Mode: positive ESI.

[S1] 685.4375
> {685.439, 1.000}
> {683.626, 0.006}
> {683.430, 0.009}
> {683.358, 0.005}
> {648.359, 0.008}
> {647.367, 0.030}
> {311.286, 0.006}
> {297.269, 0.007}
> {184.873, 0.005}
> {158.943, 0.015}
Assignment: Ion formula C42H63NaO4P+; adduct and structure open. Another ion of the same compound would help confirm this. Retention time: 7.7 min.

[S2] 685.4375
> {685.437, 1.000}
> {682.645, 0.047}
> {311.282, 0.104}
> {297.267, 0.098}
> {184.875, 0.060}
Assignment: Best ion formula, uncertain: C42H63NaO4P+. This scan alone may not settle the call. Retention time: 6.5 min.

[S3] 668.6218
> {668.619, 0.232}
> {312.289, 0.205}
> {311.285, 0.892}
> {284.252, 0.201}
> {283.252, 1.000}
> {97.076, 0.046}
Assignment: Best ion formula, uncertain: C41H82NO5+. This scan alone may not settle the call. Retention time: 6.5 min.

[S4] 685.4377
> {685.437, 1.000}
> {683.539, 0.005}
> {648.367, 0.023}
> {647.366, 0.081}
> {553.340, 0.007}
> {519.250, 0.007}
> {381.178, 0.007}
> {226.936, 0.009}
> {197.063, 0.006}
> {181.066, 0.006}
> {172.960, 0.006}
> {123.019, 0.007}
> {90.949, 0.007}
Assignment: Best ion formula, uncertain: C42H63NaO4P+. Another ion of the same compound would help confirm this. Retention time: 7.7 min.

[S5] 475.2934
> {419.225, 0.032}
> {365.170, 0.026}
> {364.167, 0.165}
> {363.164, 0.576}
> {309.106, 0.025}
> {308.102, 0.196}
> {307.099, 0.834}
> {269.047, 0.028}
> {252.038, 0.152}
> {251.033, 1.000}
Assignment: Best ion formula, uncertain: C26H35N8O+. Another ion of the same compound would help confirm this. Much of the strong signal is not assigned to this ion. Retention time: 5.7 min.

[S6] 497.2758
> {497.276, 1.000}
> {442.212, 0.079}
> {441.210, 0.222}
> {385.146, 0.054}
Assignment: Best ion formula, uncertain: C26H34N8NaO+. This scan alone may not settle the call. Retention time: 5.7 min.

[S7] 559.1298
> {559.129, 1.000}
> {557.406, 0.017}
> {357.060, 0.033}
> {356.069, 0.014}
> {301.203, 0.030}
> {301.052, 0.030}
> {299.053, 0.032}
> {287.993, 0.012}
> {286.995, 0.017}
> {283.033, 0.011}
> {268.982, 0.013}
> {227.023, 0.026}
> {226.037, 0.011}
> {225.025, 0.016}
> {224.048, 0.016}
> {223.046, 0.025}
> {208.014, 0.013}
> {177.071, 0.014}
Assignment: Best ion formula, uncertain: C26H25ClN6NaO3S+. This scan alone may not settle the call. Retention time: 6.2 min.
Peak assignments: 223.046 C6H9ClN6Na+ | 286.995 C10H5ClN4NaO3+ | 559.129 precursor
Possible structures for C26H25ClN6O3S [M+Na]+ (probability): N#CCCN(C1CCCC1)S(=O)(=O)c1ccc(Nc2ncc3c(n2)-c2ccc(Cl)cc2NC(=O)C3)cc1, p=8% | [C-]#[N+]CCN(C1CCCC1)S(=O)(=O)c1ccc(Nc2ncc3c(n2)-c2ccc(Cl)cc2NC(=O)C3)cc1, p=3% | not listed, p=89%

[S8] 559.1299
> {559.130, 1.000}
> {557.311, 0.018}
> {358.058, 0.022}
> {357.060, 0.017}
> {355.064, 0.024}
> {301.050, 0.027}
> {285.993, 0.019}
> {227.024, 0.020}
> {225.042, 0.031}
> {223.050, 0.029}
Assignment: Best ion formula, uncertain: C26H25ClN6NaO3S+. This scan alone may not settle the call. Retention time: 6.2 min.
Possible structures for C26H25ClN6O3S [M+Na]+ (probability): N#CCCN(C1CCCC1)S(=O)(=O)c1ccc(Nc2ncc3c(n2)-c2ccc(Cl)cc2NC(=O)C3)cc1, p=8% | [C-]#[N+]CCN(C1CCCC1)S(=O)(=O)c1ccc(Nc2ncc3c(n2)-c2ccc(Cl)cc2NC(=O)C3)cc1, p=3% | not listed, p=89%

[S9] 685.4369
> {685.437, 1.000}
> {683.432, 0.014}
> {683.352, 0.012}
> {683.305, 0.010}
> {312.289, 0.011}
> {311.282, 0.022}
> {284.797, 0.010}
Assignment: Best ion formula, uncertain: C37H67O7P2+. This scan alone may not settle the call. Retention time: 7.1 min.

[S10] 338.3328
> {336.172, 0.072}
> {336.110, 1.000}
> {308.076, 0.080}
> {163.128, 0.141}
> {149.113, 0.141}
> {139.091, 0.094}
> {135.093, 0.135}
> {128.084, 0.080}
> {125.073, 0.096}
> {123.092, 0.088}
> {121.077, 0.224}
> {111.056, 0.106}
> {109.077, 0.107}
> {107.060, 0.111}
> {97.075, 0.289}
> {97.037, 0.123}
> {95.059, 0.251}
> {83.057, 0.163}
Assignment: Formula: undetermined. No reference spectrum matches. Retention time: 6.8 min.

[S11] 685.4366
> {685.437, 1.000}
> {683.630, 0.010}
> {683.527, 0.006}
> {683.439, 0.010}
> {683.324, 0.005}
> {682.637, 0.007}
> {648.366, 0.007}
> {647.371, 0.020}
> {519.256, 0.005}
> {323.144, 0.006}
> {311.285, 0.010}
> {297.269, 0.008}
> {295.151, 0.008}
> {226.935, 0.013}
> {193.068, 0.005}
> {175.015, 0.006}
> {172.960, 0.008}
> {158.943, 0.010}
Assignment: Ion formula C42H63NaO4P+; adduct and structure open. Another ion of the same compound would help confirm this. Retention time: 7.7 min.

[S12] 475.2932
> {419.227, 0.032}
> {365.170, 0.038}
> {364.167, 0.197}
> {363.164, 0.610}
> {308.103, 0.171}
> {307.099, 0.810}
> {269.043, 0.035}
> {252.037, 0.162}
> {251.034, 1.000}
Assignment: Best ion formula, uncertain: C26H35N8O+. Another ion of the same compound would help confirm this. Much of the strong signal is not assigned to this ion. Retention time: 5.7 min.

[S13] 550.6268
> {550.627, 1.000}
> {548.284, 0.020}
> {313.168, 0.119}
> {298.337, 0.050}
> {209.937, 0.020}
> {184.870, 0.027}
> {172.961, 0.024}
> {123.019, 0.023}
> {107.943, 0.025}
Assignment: Reads as inorganic or metal-containing ion. This scan alone may not settle the call. Retention time: 7.4 min.

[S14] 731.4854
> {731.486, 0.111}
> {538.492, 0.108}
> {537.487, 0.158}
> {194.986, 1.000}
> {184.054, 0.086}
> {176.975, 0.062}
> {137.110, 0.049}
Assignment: Best ion formula, uncertain: C37H73NaO10P+. Another ion of the same compound would help confirm this. Retention time: 6.2 min.

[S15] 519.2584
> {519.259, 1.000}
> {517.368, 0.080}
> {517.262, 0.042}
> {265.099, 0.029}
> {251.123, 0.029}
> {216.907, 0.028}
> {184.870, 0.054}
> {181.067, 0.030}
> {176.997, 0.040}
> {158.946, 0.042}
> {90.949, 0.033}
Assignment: Best ion formula, uncertain: C27H34F3N4O3+. This scan alone may not settle the call. Retention time: 7.5 min.

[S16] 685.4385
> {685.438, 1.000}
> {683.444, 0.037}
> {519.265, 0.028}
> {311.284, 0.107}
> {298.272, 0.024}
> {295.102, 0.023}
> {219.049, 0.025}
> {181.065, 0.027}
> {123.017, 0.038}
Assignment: Best ion formula, uncertain: C42H63NaO4P+. Another ion of the same compound would help confirm this. Retention time: 6.7 min.

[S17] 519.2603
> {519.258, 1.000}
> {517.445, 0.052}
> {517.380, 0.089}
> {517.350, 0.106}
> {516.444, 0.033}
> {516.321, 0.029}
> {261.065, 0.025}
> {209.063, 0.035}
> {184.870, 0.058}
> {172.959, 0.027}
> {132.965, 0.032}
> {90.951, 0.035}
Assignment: Best ion formula, uncertain: C27H34F3N4O3+. This scan alone may not settle the call. Retention time: 7.5 min.

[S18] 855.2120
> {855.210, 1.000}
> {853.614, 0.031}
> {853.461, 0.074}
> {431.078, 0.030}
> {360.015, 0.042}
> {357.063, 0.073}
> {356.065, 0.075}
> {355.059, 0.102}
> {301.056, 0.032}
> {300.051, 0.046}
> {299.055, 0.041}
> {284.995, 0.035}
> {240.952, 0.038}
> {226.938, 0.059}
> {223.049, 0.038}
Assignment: Best ion formula, uncertain: C42H40NaO18+. This scan alone may not settle the call. Retention time: 7.6 min.
Peak assignments: 299.055 C16H11O6+ | 301.056 C12H13O9+ | 355.059 C20H12NaO5+ | 356.065 C20H13NaO5+• | 357.063 C9H18NaO13+ | 855.210 precursor

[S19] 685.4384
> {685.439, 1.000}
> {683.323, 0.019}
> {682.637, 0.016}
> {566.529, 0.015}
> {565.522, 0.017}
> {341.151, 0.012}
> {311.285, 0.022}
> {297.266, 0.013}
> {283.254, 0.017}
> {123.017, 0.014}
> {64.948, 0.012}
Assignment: Best ion formula, uncertain: C37H67O7P2+. This scan alone may not settle the call. Retention time: 7.0 min.

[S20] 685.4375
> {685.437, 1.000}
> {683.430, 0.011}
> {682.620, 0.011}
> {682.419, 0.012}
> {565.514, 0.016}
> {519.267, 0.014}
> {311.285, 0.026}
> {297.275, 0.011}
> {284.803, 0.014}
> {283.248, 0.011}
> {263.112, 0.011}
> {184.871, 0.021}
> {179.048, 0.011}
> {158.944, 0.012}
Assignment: Best ion formula, uncertain: C37H67O7P2+. This scan alone may not settle the call. Retention time: 7.1 min.

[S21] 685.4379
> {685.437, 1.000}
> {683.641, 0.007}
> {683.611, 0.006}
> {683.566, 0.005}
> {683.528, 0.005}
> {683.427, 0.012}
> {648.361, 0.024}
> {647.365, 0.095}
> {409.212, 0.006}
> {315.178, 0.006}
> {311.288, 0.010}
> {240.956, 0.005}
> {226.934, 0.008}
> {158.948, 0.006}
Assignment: Best ion formula, uncertain: C42H63NaO4P+. Another ion of the same compound would help confirm this. Retention time: 7.7 min.

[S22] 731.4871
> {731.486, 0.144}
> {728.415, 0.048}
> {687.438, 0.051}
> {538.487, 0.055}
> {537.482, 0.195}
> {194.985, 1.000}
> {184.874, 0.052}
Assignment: Best ion formula, uncertain: C37H73NaO10P+. Another ion of the same compound would help confirm this. Retention time: 6.5 min.

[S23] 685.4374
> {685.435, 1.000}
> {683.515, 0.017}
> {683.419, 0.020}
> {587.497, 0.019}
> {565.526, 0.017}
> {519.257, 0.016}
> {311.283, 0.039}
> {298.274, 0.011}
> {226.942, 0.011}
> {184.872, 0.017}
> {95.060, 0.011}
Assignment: Best ion formula, uncertain: C37H67O7P2+. This scan alone may not settle the call. Retention time: 7.1 min.

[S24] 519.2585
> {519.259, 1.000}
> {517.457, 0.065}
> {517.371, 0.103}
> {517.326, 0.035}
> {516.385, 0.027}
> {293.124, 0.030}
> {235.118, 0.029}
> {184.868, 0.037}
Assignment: Best ion formula, uncertain: C27H34F3N4O3+. This scan alone may not settle the call. Retention time: 7.5 min.

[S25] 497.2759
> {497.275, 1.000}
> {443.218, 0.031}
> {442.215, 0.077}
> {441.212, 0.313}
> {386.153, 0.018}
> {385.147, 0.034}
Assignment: Best ion formula, uncertain: C26H34N8NaO+. This scan alone may not settle the call. Retention time: 5.7 min.
Peak assignments: 441.212 C22H26N8NaO+ (loss of C4H8) | 497.275 precursor

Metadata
Mass spectrometer: impact HD
Sample: run type: pooled QC
Title: Human Skin Microbiome Isolates
Tags: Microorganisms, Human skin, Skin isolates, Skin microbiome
